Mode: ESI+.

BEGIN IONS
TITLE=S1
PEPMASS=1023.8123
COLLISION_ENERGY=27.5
91.954 999
95.086 368 C7H11+
81.070 336 C6H9+
91.948 336
93.070 330 C7H9+
79.055 315 C6H7+
131.086 265 C10H11+
91.055 241 C7H7+
107.086 174 C8H11+
778.893 174
END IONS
Best ion formula, uncertain: C66H107N2O6+. Another ion of the same compound would help confirm this. Estimated probability 0.66. Eluted at 19.4 min.

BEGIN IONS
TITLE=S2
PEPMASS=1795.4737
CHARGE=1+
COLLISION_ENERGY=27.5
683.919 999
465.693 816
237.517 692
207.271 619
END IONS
The ion is C116H196NO12+. Another ion of the same compound would help confirm this. Some main peaks are unassigned, so the spectrum may be mixed. Eluted at 19.4 min.

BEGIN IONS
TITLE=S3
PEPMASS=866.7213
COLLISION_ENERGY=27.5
91.953 999
95.086 512 C7H11+
91.947 430
107.086 409 C8H11+
109.102 404 C8H13+
83.086 327 C6H11+
601.520 319 C39H69O4+
67.055 310 C5H7+
81.070 276 C6H9+
121.101 274 C9H13+
END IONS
Best ion formula, uncertain: C55H96NO6+. Estimated probability 0.72. Eluted at 19.4 min.

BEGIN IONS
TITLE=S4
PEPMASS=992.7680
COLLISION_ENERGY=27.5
91.953 999
81.070 863 C6H9+
95.086 764 C7H11+
117.070 571 C9H9+
121.101 487 C9H13+
131.086 487 C10H11+
93.070 456 C7H9+
549.070 445
91.054 380 C7H7+
129.070 370 C10H9+
END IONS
Best ion formula, uncertain: C63H103NNaO6+. Another ion of the same compound would help confirm this. Estimated probability 0.69. Eluted at 19.4 min.

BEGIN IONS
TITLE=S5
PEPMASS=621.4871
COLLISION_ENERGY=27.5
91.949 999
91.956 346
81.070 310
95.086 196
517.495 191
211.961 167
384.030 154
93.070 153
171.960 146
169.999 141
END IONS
Low-mass fragments fit 95.086 C7H11+, 93.070 C7H9+, 81.070 C6H9+. Eluted at 19.4 min.

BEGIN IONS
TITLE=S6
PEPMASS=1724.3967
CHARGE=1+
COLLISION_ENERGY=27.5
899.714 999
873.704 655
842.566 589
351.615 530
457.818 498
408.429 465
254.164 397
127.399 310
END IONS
The ion is C110H188NaO12+. Another ion of the same compound would help confirm this. Some main peaks are unassigned, so the spectrum may be mixed. Eluted at 19.4 min.

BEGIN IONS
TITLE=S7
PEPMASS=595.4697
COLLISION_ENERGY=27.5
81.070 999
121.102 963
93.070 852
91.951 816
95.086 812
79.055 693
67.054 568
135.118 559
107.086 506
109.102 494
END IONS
Low-mass fragments fit 135.118 C10H15+, 121.102 C9H13+, 109.102 C8H13+, 107.086 C8H11+, 95.086 C7H11+, 93.070 C7H9+, 81.070 C6H9+, 79.055 C6H7+, 67.054 C5H7+. Eluted at 19.4 min.

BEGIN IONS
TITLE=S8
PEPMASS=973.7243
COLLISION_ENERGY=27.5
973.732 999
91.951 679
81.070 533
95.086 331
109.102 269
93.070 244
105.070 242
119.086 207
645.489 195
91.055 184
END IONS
Low-mass fragments fit 119.086 C9H11+, 109.102 C8H13+, 105.070 C8H9+, 95.086 C7H11+, 93.070 C7H9+, 91.055 C7H7+, 81.070 C6H9+. Possible markers: 91.055 (benzyl or tropylium). The spectrum may be mixed. Eluted at 19.4 min.

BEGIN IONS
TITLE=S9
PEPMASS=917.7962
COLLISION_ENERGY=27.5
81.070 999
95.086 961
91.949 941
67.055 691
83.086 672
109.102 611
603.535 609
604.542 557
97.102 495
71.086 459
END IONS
Best ion formula, uncertain: C57H106NO7+. Eluted at 19.5 min.

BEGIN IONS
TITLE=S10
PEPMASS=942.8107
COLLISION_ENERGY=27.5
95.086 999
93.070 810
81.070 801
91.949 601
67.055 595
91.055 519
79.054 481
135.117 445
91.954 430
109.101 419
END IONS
Low-mass fragments fit 135.117 C10H15+, 109.101 C8H13+, 95.086 C7H11+, 93.070 C7H9+, 91.055 C7H7+, 81.070 C6H9+, 79.054 C6H7+, 67.055 C5H7+. Possible markers: 91.055 (benzyl or tropylium). The spectrum may be mixed. Eluted at 19.5 min.

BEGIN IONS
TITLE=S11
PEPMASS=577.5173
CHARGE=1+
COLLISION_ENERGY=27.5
91.950 999
81.071 443 C6H9+
95.086 373 C7H11+
83.086 341 C6H11+
57.070 323 C4H9+
85.102 307 C6H13+
109.102 297 C8H13+
91.956 267
71.086 266 C5H11+
69.070 266 C5H9+
END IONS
Best ion formula, uncertain: C37H69O4+. Estimated probability 0.82. Eluted at 19.5 min.

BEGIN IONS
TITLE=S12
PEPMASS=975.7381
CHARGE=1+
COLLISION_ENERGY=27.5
975.744 999 C63H100NaO6+ precursor
671.504 168
695.500 149 C45H68NaO4+
645.489 113
91.950 108
81.070 80 C6H9+
95.086 67 C7H11+
673.524 67
643.473 62
91.055 60 C7H7+
END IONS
Best ion formula, uncertain: C63H100NaO6+. Eluted at 19.5 min.

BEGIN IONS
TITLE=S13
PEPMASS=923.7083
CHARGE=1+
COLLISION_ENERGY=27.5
923.713 999 C59H96NaO6+ precursor
645.488 181
667.472 176 C43H64NaO4+
595.470 163
95.086 111 C7H11+
573.493 108 C37H65O4+
81.070 101 C6H9+
351.231 88
93.070 63 C7H9+
67.055 62 C5H7+
END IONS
Ion C59H96NaO6+, likely [M+Na]+ of C59H96O6; structure open. Estimated probability 0.90. Eluted at 19.5 min.

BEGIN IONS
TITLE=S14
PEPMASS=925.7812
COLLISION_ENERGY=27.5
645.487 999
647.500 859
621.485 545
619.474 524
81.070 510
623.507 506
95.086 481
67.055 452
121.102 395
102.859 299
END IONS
Low-mass fragments fit 121.102 C9H13+, 95.086 C7H11+, 81.070 C6H9+, 67.055 C5H7+. The spectrum may be mixed. Eluted at 19.5 min.

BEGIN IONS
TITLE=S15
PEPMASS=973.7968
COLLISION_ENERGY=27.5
645.488 999
717.489 467
623.507 356
95.086 352 C7H11+
81.070 286 C6H9+
351.230 240
91.950 240
93.070 237 C7H9+
91.055 227 C7H7+
131.086 171 C10H11+
END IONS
Best ion formula, uncertain: C62H105N2O6+. Another ion of the same compound would help confirm this. Estimated probability 0.65. The spectrum may be mixed. Eluted at 19.5 min.

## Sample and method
Sample origin: Mus musculus
MS platform: Thermo Q Exactive Orbitrap
Study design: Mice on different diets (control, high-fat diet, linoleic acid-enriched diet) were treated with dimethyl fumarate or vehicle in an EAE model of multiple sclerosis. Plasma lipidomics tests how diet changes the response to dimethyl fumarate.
Sample: treatment: dimethyl fumarate; material: blood plasma; medium: control diet; sample source: Plasma; diet: ctrl
Dataset: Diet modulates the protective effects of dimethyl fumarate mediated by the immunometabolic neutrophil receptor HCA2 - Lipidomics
